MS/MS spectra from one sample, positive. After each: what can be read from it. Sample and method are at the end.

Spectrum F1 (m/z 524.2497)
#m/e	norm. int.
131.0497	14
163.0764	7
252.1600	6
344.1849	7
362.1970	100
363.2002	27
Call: C26H38NO10+; most likely C26H37NO10 as [M+H]+. No structure assigned. Retention time: 1.5 min.
Peak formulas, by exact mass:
362.1970: C20H28NO5+
252.1600: C14H22NO3+
163.0764: C10H11O2+
131.0497: C9H7O+

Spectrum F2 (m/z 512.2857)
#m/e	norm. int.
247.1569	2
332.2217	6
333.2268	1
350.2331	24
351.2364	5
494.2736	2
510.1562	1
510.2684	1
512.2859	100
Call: C26H42NO9+; most likely C26H41NO9 as [M+H]+. No structure assigned. Retention time: 1.5 min.
Peak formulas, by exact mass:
512.2859: C26H42NO9+ precursor
350.2331: C20H32NO4+
332.2217: C20H30NO3+

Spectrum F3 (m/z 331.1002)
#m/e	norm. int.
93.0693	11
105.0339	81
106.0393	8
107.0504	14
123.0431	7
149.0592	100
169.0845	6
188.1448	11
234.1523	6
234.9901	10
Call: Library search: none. Formula: undetermined. By mass alone: 107.0504 C7H7O+, 93.0693 C7H9+. Retention time: 1.5 min.

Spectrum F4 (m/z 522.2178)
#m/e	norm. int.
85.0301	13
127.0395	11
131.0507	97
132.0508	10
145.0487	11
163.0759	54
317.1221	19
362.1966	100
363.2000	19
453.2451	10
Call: Best ion formula, uncertain: C22H36NO13+. Retention time: 1.5 min.

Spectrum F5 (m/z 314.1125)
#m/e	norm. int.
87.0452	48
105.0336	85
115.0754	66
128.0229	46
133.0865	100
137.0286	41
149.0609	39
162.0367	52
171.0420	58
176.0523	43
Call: C14H17N3NaO4+; most likely C14H17N3O4 as [M+Na]+. No structure assigned. Another ion of the same compound would help confirm this. Retention time: 1.6 min.
Peak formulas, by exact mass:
171.0420: C9H8NaO2+
149.0609: C9H9O2+
128.0229: C5H3N3Na+
115.0754: C6H11O2+
105.0336: C7H5O+
87.0452: C4H7O2+

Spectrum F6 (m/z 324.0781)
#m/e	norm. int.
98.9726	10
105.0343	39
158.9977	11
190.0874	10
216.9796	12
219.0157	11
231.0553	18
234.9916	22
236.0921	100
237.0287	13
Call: Probably not a sample metabolite as such: calcium adduct ion, CaC10H22NO6S+. Retention time: 1.6 min.

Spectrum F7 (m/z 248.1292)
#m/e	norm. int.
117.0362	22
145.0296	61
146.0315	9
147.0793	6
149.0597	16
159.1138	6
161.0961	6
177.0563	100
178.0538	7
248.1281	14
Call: Best ion formula, uncertain: C14H18NO3+. This spectrum alone may not be enough to confirm it. Retention time: 2.0 min.

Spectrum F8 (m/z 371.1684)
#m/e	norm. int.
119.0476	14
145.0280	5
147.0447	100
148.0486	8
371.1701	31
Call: Best ion formula, uncertain: C16H28NaO8+. This scan alone may not settle the call. Retention time: 2.2 min.
Peak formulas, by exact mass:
371.1701: C16H28NaO8+ precursor
147.0447: C9H7O2+
145.0280: C9H5O2+
119.0476: C6H8NaO+

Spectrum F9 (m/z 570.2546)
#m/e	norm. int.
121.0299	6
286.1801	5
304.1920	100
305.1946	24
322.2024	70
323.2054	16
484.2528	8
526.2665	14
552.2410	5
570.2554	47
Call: Best ion formula, uncertain: C27H40NO12+. Retention time: 2.5 min.
Peak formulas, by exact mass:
570.2554: C27H40NO12+ precursor
526.2665: C26H40NO10+
322.2024: C18H28NO4+
304.1920: C18H26NO3+
286.1801: C18H24NO2+

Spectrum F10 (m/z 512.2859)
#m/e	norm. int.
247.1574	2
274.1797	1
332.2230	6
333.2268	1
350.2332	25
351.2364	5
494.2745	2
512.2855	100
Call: C26H42NO9+; most likely C26H41NO9 as [M+H]+. No structure assigned. Retention time: 2.5 min.
Peak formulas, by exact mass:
512.2855: C26H42NO9+ precursor
494.2745: C26H40NO8+
350.2332: C20H32NO4+
332.2230: C20H30NO3+
274.1797: C17H24NO2+

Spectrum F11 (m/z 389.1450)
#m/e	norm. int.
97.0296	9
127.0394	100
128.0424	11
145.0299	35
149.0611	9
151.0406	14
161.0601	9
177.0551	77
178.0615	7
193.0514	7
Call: C15H26NaO10+; most likely C15H26O10 as [M+Na]+. No structure assigned. This scan alone may not settle the call. Retention time: 2.7 min.
Peak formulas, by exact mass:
177.0551: C10H9O3+
161.0601: C10H9O2+
149.0611: C9H9O2+
145.0299: C9H5O2+
127.0394: C6H7O3+
97.0296: C5H5O2+

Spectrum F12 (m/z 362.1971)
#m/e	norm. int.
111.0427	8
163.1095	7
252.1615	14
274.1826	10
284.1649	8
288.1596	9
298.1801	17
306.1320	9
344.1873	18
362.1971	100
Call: C20H28NO5+; most likely C20H27NO5 as [M+H]+. No structure assigned. Retention time: 2.7 min.
Peak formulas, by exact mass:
362.1971: C20H28NO5+ precursor
344.1873: C20H26NO4+
298.1801: C19H24NO2+
288.1596: C17H22NO3+
284.1649: C18H22NO2+
274.1826: C17H24NO2+
252.1615: C14H22NO3+

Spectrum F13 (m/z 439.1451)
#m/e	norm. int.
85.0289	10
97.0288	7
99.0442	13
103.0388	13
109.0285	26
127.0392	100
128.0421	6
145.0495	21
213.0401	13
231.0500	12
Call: C17H27O13+; most likely C17H26O13 as [M+H]+. No structure assigned. Retention time: 2.8 min.
Peak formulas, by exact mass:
231.0500: C9H11O7+
213.0401: C9H9O6+
145.0495: C6H9O4+
127.0392: C6H7O3+
109.0285: C6H5O2+
103.0388: C4H7O3+
99.0442: C5H7O2+
97.0288: C5H5O2+
85.0289: C4H5O2+

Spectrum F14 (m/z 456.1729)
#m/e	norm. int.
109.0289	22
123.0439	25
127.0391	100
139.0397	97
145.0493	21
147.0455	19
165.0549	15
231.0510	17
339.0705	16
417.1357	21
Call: Best ion formula, uncertain: C17H30NO13+. Retention time: 2.8 min.
Peak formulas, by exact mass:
339.0705: C15H15O9+
231.0510: C9H11O7+
165.0549: C9H9O3+
147.0455: C9H7O2+
145.0493: C6H9O4+
139.0397: C7H7O3+
127.0391: C6H7O3+
123.0439: C7H7O2+
109.0289: C6H5O2+
Structure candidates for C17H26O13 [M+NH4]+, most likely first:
CC(=O)OC1COC(OCC2OC(O)C(O)C(O)C2O)C(OC(C)=O)C1OC(C)=O: 0.15
CC(=O)OCC1OC(OCC2OC(O)C(O)C(O)C2O)C(OC(C)=O)C1OC(C)=O: 0.06
CC(=O)OC1COC(OC2C(O)C(O)OC(CO)C2O)C(OC(C)=O)C1OC(C)=O: 0.05
something else: 0.74

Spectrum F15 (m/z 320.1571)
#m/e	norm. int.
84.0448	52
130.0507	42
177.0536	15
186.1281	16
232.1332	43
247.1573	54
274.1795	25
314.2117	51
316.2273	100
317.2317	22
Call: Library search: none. Formula: undetermined. By mass alone: 130.0507 C5H8NO3+, 84.0448 C4H6NO+. Possible markers: 84.0448 (glutamate or glutamine fragment). Retention time: 2.8 min.

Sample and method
Source given for the study: food metagenome
Acquired on: maXis
Preparation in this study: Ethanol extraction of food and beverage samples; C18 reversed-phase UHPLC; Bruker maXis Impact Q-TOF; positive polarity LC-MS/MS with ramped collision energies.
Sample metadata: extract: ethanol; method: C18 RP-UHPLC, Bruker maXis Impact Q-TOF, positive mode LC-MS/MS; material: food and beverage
Data set: Global Foodomics dataset 3500
